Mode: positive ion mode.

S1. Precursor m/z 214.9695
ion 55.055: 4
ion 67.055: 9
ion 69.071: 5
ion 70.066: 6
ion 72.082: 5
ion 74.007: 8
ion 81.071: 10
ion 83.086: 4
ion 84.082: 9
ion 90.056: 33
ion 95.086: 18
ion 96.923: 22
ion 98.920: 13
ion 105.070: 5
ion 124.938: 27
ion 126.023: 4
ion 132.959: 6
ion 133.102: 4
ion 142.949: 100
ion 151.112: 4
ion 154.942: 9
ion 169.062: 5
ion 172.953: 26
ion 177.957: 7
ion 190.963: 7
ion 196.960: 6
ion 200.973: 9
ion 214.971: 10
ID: No annotation. Eluted at 23 s.

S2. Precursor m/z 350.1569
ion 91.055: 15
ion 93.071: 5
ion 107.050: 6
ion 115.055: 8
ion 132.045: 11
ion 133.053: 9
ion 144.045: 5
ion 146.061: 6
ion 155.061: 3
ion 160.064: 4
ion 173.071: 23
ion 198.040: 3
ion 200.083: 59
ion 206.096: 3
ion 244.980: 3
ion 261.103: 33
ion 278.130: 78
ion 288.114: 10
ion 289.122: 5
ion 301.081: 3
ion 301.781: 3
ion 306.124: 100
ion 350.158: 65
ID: Low-mass fragments fit 115.055 C9H7+, 107.050 C7H7O+, 93.071 C7H9+, 91.055 C7H7+. Eluted at 158 s.

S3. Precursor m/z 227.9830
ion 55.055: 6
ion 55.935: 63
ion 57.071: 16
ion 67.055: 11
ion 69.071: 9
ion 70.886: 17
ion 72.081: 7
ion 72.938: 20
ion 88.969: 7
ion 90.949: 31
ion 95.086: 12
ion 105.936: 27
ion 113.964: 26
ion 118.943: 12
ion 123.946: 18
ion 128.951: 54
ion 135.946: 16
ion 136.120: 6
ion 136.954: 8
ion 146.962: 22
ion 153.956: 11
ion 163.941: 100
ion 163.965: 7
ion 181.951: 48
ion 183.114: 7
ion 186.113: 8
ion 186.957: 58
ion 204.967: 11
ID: Reads as inorganic or metal-containing ion. Estimated probability 0.80. Eluted at 450 s.

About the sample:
Source: Mus musculus
Instrument: Q Exactive Plus
Study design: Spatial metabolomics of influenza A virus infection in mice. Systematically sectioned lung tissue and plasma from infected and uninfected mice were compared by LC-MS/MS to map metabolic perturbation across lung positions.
Health: healthy
Treatment: uninfected control
Method: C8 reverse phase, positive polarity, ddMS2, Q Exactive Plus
Material: lung tissue
Latitude and longitude as deposited: 35.19 N, 97.44 W
Extract: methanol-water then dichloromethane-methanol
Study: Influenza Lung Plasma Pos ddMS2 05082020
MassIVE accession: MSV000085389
